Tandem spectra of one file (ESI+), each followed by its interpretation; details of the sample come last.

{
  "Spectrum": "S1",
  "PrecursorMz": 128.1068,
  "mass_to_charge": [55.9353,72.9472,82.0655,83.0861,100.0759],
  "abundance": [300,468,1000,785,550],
  "assignment": ["","","C5H8N+","C6H11+","C5H10NO+"]
}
Ion C7H14NO+, likely [M+H]+ of C7H13NO; structure open. Estimated probability 0.83. It comes off at 1337 s. Energy setting: 30.
Ranked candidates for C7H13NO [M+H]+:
  N-Cyclohexylformamide, O=CNC1CCCCC1, p=30%
  Cyclohexanecarboxamide, NC(=O)C1CCCCC1, p=7%
  4-ethoxy-3-methylbutanenitrile, CCOCC(C)CC#N, p=3%
  other, p=60%

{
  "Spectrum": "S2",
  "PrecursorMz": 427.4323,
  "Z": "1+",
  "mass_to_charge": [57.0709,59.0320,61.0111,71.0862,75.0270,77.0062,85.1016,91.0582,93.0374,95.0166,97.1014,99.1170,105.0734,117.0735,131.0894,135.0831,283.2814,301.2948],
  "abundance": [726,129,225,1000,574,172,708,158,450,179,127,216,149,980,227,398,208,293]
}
By mass alone: 99.1170 C7H15+, 97.1014 C7H13+, 85.1016 C6H13+, 71.0862 C5H11+. No formula scored well. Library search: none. It comes off at 1339 s. Energy setting: 30.

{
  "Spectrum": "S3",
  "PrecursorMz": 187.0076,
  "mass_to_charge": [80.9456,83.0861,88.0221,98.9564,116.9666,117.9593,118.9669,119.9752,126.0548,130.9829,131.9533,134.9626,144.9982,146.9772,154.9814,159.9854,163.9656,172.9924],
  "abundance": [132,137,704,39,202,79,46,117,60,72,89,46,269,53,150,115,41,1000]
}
No formula scored well. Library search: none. The spectrum may be mixed. It comes off at 1338 s. Energy setting: 30.

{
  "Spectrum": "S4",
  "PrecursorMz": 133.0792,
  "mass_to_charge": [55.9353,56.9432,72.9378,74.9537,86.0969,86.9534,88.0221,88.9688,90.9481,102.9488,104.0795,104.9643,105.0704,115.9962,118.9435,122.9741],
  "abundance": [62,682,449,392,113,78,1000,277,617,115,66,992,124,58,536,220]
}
Best ion formula, uncertain: C5H13N2S+. Much of the strong signal is not assigned to this ion. The spectrum may be mixed. It comes off at 1337 s. Energy setting: 30.

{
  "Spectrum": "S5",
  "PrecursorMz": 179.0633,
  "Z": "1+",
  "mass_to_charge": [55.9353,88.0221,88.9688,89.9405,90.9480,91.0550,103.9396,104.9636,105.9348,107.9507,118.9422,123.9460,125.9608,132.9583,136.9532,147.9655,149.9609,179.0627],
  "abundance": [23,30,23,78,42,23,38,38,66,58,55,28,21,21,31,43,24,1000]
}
Reads as inorganic or metal-containing ion. Estimated probability 0.80. It comes off at 1337 s. Energy setting: 30.

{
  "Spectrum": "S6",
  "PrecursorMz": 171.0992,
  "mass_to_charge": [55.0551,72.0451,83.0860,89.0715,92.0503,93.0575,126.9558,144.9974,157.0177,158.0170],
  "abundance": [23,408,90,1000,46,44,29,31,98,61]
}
Ion formula C12H12N+; adduct and structure open. What was isolated is the M+1 isotope of that ion. It comes off at 1337 s. Energy setting: 30.

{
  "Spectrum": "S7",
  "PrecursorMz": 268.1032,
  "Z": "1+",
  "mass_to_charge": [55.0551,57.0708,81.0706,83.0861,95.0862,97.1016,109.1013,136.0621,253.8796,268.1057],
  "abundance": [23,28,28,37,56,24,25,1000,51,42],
  "assignment": ["","","","","C7H11+","","","C5H6N5+","","C10H14N5O4+ precursor"]
}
[M+H]+ of C10H13N5O4; best candidate, uncertain: Adenosine, Nc1ncnc2c1ncn2C1OC(CO)C(O)C1O. Estimated probability 0.54. It comes off at 1338 s. Energy setting: 30.
Ranked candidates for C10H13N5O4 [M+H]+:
  Adenosine, Nc1ncnc2c1ncn2C1OC(CO)C(O)C1O, p=54%
  other, p=46%

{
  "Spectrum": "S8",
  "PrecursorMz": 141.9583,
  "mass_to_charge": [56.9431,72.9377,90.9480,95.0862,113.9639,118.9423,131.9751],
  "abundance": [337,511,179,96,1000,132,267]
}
Reads as inorganic or metal-containing ion. Estimated probability 0.80. It comes off at 1339 s. Energy setting: 30.

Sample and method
Source: Homo sapiens
Instrument: Agilent 6545 QTOF
Preparation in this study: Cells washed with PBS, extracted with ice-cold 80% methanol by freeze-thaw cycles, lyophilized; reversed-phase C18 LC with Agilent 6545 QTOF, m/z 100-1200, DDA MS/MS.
Sample metadata: material: breast cancer cells; strain: MDA-MB-231; genotype: control (empty vector); extract: 80% methanol; chromatography: Reversed phase; Agilent InfityLab Poroshell 120 SB-C18 (100 x 2.1mm, 2.7um)
Study: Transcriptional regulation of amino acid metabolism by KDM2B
